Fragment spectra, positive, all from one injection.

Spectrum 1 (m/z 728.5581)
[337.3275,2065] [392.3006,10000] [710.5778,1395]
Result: Best ion formula, uncertain: C41H79NO7P+. This scan alone may not settle the call. RT 22.1 min.

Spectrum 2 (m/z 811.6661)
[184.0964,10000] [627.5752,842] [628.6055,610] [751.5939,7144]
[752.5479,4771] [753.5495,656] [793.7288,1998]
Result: Best ion formula, uncertain: C47H92N2O6P+. This scan alone may not settle the call. RT 22.1 min.

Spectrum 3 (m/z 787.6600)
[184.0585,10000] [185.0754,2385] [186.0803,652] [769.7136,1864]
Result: Best ion formula, uncertain: C45H90N2O6P+. What was isolated is the M+2 isotope of that ion. RT 22.2 min.

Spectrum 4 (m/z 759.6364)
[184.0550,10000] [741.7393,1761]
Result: Best ion formula, uncertain: C43H88N2O6P+. This scan alone may not settle the call. Much of the strong signal is not assigned to this ion. RT 22.3 min.

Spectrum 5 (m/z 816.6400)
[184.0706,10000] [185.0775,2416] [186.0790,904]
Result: The ion is C46H89NO8P+. What was isolated is the M+2 isotope of that ion. RT 22.4 min.

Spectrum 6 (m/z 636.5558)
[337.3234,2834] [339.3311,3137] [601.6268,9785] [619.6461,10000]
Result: Likely inorganic or metal-containing ion. This scan alone may not settle the call. Estimated probability 0.78. RT 22.5 min.

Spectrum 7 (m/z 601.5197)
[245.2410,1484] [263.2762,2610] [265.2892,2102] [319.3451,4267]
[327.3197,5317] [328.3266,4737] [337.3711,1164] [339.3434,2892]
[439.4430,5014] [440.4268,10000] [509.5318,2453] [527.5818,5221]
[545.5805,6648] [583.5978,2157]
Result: Best ion formula, uncertain: C39H69O4+. This scan alone may not settle the call. RT 22.5 min.

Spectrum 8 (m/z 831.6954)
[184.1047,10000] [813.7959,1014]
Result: Best ion formula, uncertain: C47H96N2O7P+. This scan alone may not settle the call. Much of the strong signal is not assigned to this ion. RT 22.6 min.

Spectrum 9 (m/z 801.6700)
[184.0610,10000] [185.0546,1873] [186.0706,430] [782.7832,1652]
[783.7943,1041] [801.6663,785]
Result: Best ion formula, uncertain: C46H92N2O6P+. What was isolated is the M+2 isotope of that ion. RT 22.6 min.

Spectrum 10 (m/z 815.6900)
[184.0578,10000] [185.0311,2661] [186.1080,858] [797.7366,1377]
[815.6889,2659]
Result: Best ion formula, uncertain: C47H94N2O6P+. What was isolated is the M+2 isotope of that ion. RT 22.6 min.

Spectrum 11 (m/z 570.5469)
[95.0854,2588] [C7H11+] [97.1014,690] [C7H13+] [107.0855,327] [C8H11+] [109.1013,1694] [C8H13+]
[111.1174,398] [C8H15+] [121.1014,1241] [C9H13+] [123.1171,958] [C9H15+] [135.1171,1295] [C10H15+]
[137.1329,435] [C10H17+] [149.1328,646] [C11H17+] [225.2218,1578] [C15H29O+] [254.2865,843]
[272.2969,1743] [570.5482,10000] [C35H72NO4+ (precursor)]
Result: Best ion formula, uncertain: C35H72NO4+. This scan alone may not settle the call. Estimated probability 0.77. RT 22.7 min.

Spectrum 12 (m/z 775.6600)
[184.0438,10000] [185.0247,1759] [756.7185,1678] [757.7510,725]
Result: A weak lead: PE-Cer 42:1;O2, C44H89N2O6P, [M+H]+. What was isolated is the M+2 isotope of that ion. Estimated probability 0.60. RT 22.7 min.

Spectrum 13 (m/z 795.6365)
[146.9821,1539] [C2H5NaO4P+] [612.5700,10000] [613.5743,1783] [736.5629,3379] [C41H80NNaO6P+ loss of C3H9N]
[737.5665,692]
Result: Ion C44H89N2NaO6P+, likely [M+Na]+ of C44H89N2O6P; structure open. Likely class: Sphingolipids. Estimated probability 0.78. RT 22.7 min.

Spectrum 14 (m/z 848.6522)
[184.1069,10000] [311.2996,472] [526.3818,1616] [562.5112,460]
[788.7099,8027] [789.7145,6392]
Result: The ion is C50H91NO7P+. This scan alone may not settle the call. Much of the strong signal is not assigned to this ion. RT 22.8 min.

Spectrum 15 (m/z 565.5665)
[281.2959,2341] [C18H37N2+] [282.2797,9644] [C18H36NO+] [299.3064,3379] [C18H39N2O+] [309.3271,2271] [C20H41N2+]
[310.3111,10000] [C20H40NO+] [327.3376,3181] [C20H43N2O+]
Result: [M+H]+ of C36H72N2O2; probably N-[2-(hexadecanoylamino)ethyl]octadecanamide, CCCCCCCCCCCCCCCCCC(=O)NCCNC(=O)CCCCCCCCCCCCCCC or a near isomer. Likely class: Fatty Acyls. Estimated probability 0.73. RT 22.8 min.
Possible structures for C36H72N2O2 [M+H]+ (probability): N-[2-(hexadecanoylamino)ethyl]octadecanamide, CCCCCCCCCCCCCCCCCC(=O)NCCNC(=O)CCCCCCCCCCCCCCC, p=0.73; something else, p=0.27

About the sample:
Species: Homo sapiens
Acquired on: LTQ Velos ETD
Study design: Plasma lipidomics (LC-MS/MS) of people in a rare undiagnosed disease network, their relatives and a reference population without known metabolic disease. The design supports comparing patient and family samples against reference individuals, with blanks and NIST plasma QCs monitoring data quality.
Sample metadata: material: blood plasma; clinical group: reference population, no known metabolic disease; method: LC-MS/MS lipidomics positive mode
Project: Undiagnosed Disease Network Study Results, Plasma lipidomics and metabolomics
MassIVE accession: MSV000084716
